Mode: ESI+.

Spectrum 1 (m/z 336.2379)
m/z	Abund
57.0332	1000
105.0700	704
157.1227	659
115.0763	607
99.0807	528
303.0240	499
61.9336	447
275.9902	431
Best ion formula, uncertain: C16H34NO6+. Estimated probability 0.81. Retention 15.1 min.
Assigned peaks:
  57.0332 = C3H5O+
  99.0807 = C6H11O+
  105.0700 = C8H9+
  157.1227 = C9H17O2+

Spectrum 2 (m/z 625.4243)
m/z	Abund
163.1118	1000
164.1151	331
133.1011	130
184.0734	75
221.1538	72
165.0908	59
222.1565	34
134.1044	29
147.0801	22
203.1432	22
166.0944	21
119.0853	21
By mass alone: 163.1118 C11H15O+, 133.1011 C10H13+. Formula: undetermined. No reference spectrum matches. Retention 18.2 min.

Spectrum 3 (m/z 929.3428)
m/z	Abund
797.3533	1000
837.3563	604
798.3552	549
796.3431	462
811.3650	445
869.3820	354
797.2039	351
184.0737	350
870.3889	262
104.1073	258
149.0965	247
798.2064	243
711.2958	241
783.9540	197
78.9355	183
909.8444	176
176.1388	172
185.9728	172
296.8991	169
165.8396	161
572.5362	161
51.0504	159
By mass alone: 149.0965 C10H13O+, 104.1073 C5H14NO+. Commonly read as 104.1073 (choline), though other structures fit. Formula: undetermined. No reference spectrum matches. Retention 18.6 min.

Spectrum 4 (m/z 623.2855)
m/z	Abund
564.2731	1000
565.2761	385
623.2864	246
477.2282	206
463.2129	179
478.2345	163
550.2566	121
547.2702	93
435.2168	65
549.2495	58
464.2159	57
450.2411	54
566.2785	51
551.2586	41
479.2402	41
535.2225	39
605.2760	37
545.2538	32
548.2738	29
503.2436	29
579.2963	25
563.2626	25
Best ion formula, uncertain: C36H39N4O6+. Retention 22.0 min.

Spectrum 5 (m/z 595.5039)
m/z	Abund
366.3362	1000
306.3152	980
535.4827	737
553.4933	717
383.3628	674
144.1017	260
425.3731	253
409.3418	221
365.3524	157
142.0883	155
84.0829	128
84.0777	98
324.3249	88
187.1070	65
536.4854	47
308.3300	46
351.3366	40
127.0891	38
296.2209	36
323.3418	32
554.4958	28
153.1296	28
Best ion formula, uncertain: C35H67N2O5+. Estimated probability 0.58. Retention 22.7 min.
Assigned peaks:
  144.1017 = C7H14NO2+
  187.1070 = C8H15N2O3+
  306.3152 = C21H40N+
  308.3300 = C21H42N+
  324.3249 = C21H42NO+
  351.3366 = C22H43N2O+
  365.3524 = C23H45N2O+
  366.3362 = C23H44NO2+
  383.3628 = C23H47N2O2+
  409.3418 = C24H45N2O3+
  425.3731 = C25H49N2O3+
  535.4827 = C33H63N2O3+
  553.4933 = C33H65N2O4+

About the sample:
Source given for the study: environmental samples
Acquired on: Q Exactive
Preparation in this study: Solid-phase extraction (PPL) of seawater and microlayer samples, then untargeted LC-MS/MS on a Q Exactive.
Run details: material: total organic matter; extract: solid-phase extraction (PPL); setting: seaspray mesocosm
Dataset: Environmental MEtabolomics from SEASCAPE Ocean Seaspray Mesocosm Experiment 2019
